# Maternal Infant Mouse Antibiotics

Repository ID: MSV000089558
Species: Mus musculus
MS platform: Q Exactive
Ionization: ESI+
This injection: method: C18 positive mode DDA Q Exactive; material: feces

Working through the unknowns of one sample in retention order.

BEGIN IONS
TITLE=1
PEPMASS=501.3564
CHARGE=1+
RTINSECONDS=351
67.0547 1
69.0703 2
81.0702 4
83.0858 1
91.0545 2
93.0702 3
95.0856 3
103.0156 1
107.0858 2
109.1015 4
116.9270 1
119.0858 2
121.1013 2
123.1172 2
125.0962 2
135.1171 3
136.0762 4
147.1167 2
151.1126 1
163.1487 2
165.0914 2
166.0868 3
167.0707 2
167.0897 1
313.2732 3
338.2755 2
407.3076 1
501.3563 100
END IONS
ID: Tentative composition C31H49O5+. A better scan would help confirm this. (p = 0.85).
Peak assignments: 501.3563 C31H49O5+ (precursor); 313.2732 C19H37O3+; 167.0707 C9H11O3+; 165.0914 C10H13O2+; 163.1487 C12H19+; 151.1126 C10H15O+; 147.1167 C11H15+; 135.1171 C10H15+; 125.0962 C8H13O+; 123.1172 C9H15+; 119.0858 C9H11+; 109.1015 C8H13+; 107.0858 C8H11+; 95.0856 C7H11+; 93.0702 C7H9+; 91.0545 C7H7+; 83.0858 C6H11+; 81.0702 C6H9+; 69.0703 C5H9+; 67.0547 C5H7+

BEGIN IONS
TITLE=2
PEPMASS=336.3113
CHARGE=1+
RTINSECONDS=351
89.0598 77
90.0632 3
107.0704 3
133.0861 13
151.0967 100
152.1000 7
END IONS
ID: Likely Triethylene Glycol Monododecyl Ether, CCCCCCCCCCCCOCCOCCOCCO or a close isomer (C18H38O4, [M+NH4]+). (p = 0.78).
Peak assignments: 151.0967 C6H15O4+
Possible structures for C18H38O4 [M+NH4]+ (probability): Triethylene Glycol Monododecyl Ether, CCCCCCCCCCCCOCCOCCOCCO (0.78); 2-[2-(2-dodecan-2-yloxyethoxy)ethoxy]ethanol, CCCCCCCCCCC(C)OCCOCCOCCO (0.05); 2-[2-(2-dodecan-3-yloxyethoxy)ethoxy]ethanol, CCCCCCCCCC(CC)OCCOCCOCCO (0.04); none of these (0.13)

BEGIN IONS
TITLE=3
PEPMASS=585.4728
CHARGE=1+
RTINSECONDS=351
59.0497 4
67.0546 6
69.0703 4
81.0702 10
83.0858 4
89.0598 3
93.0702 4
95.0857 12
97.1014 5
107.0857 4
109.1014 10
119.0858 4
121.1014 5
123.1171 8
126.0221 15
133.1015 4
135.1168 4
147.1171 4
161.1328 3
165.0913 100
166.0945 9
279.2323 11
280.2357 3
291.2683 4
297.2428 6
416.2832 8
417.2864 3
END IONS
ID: Tentative composition C34H65O7+.
Peak assignments: 297.2428 C18H33O3+; 291.2683 C20H35O+; 279.2323 C18H31O2+; 165.0913 C10H13O2+; 135.1168 C10H15+; 123.1171 C9H15+; 109.1014 C8H13+; 97.1014 C7H13+; 95.0857 C7H11+; 83.0858 C6H11+; 81.0702 C6H9+; 69.0703 C5H9+; 67.0546 C5H7+
